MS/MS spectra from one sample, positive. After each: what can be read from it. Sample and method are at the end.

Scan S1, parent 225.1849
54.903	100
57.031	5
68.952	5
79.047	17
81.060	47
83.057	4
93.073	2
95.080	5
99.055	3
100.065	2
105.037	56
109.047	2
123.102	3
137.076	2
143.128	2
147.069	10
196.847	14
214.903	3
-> Ion formula probably C14H25O2+. Some main peaks are unassigned, so the spectrum may be mixed. Eluted at 5.2 min.

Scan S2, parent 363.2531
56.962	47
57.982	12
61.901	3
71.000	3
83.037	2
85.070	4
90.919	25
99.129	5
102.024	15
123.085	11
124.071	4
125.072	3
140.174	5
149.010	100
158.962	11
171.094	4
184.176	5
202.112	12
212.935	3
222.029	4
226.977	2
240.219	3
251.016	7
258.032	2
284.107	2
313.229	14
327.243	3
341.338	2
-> Composition C22H35O4+; not identified further. This scan alone may not settle the call. Some main peaks are unassigned, so the spectrum may be mixed. Eluted at 5.2 min.

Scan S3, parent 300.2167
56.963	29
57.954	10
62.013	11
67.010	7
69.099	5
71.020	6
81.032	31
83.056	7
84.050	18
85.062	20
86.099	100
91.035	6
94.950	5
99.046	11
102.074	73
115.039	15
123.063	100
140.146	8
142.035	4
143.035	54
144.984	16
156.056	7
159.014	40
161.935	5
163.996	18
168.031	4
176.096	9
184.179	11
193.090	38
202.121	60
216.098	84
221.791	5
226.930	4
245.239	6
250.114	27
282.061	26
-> Ion formula probably C16H30NO4+. This scan alone may not settle the call. Some main peaks are unassigned, so the spectrum may be mixed. Eluted at 5.2 min.

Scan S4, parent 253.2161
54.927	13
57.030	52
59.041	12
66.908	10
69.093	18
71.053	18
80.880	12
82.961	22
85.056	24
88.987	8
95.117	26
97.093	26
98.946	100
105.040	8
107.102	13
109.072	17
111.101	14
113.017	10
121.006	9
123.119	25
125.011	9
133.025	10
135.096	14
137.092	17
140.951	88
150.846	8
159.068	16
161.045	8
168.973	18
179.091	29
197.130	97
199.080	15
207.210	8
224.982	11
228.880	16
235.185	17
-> Ion formula probably C16H29O2+. Some main peaks are unassigned, so the spectrum may be mixed. Eluted at 5.2 min.

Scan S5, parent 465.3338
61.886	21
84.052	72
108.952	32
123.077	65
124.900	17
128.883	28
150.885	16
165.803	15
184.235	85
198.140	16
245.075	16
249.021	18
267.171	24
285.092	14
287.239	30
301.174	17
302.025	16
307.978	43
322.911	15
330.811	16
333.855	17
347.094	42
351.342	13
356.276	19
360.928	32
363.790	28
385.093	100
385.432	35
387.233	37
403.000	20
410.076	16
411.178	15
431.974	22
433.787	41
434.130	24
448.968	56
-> Ion formula probably C26H50KO4+. This ion alone may not settle the call. Some main peaks are unassigned, so the spectrum may be mixed. Eluted at 5.2 min.

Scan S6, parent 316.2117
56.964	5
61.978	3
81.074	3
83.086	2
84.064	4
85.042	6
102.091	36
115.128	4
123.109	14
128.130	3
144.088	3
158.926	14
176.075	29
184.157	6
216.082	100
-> Ion formula probably C16H30NO5+. This scan alone may not settle the call. Some main peaks are unassigned, so the spectrum may be mixed. Eluted at 5.2 min.

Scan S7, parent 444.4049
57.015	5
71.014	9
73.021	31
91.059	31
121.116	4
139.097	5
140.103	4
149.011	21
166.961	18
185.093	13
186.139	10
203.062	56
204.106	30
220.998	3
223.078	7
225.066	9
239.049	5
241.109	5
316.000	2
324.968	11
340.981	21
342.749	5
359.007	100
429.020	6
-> Ion formula probably C26H54NO4+. Some main peaks are unassigned, so the spectrum may be mixed. Eluted at 5.2 min.

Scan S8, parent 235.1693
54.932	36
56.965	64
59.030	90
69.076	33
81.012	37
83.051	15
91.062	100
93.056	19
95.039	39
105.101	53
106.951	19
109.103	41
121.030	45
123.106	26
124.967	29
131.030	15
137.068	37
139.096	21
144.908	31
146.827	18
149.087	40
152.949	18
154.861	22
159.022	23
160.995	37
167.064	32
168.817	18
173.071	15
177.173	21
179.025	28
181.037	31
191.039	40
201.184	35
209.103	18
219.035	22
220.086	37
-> Ion formula probably C15H23O2+. Some main peaks are unassigned, so the spectrum may be mixed. Eluted at 5.2 min.

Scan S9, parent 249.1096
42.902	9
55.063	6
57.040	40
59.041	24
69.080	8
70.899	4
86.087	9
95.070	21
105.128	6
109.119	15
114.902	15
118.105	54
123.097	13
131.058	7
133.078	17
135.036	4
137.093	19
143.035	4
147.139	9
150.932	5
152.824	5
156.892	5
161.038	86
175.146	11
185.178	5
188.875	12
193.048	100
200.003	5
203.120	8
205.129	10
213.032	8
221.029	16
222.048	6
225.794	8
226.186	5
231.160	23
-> Ion formula probably C12H18NaO4+. This ion alone may not settle the call. Eluted at 5.2 min.

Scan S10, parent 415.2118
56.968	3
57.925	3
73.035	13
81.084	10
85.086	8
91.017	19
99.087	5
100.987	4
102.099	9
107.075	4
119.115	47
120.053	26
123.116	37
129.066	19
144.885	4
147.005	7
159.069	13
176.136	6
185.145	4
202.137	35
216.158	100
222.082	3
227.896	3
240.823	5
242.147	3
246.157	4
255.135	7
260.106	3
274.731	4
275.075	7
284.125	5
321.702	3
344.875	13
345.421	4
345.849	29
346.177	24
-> Unassigned. Eluted at 5.2 min.

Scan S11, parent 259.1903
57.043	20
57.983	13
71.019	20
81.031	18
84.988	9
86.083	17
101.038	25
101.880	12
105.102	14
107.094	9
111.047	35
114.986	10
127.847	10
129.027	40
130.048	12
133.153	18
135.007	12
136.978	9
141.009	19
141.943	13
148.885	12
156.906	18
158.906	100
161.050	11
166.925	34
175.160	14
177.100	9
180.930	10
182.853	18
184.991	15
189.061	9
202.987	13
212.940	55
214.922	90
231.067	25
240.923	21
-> No annotation. Eluted at 5.2 min.

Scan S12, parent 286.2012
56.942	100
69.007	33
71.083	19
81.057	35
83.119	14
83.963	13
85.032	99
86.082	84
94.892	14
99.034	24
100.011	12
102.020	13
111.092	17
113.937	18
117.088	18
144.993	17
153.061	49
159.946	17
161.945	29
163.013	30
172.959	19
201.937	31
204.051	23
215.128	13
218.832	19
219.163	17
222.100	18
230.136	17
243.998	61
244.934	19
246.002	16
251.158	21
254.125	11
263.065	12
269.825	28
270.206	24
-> Ion formula probably C15H28NO4+. Some main peaks are unassigned, so the spectrum may be mixed. Eluted at 5.2 min.

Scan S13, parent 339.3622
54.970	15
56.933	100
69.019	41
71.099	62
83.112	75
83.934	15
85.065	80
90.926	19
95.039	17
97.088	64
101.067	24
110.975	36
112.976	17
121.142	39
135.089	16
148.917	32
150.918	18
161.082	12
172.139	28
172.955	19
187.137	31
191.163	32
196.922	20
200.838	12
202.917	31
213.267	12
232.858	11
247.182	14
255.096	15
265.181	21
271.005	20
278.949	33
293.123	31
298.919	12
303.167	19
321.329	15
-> Not annotated. Eluted at 5.2 min.

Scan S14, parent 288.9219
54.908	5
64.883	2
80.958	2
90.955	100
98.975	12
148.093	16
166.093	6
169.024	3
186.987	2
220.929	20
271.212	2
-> Reads as inorganic or metal-containing ion. This scan alone may not settle the call. Confidence 0.78. Eluted at 5.2 min.

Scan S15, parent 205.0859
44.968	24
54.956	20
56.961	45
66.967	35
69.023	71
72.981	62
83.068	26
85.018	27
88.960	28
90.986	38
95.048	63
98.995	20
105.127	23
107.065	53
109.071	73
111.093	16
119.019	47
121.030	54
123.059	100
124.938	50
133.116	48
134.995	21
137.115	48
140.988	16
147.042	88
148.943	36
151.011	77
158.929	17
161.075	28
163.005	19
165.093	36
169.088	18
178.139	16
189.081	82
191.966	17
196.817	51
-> Ion formula probably C12H13O3+. Some main peaks are unassigned, so the spectrum may be mixed. Eluted at 5.2 min.

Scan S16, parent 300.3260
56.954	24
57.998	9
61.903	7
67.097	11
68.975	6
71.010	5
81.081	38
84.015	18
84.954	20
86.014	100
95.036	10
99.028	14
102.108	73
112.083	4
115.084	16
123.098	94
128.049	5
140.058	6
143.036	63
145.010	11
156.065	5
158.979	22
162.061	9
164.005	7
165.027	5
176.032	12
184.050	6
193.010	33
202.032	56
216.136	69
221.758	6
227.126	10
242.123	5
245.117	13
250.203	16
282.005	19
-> Ion formula probably C19H42NO+. Some main peaks are unassigned, so the spectrum may be mixed. Eluted at 5.2 min.

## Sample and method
Sample origin: Homo sapiens
Mass spectrometer: Orbitrap Eclipse
This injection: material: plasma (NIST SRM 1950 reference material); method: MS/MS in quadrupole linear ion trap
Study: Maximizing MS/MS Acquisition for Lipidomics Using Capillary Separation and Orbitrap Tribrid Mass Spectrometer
Tags: lipidomics, nanoLC, tribrid instrument
MassIVE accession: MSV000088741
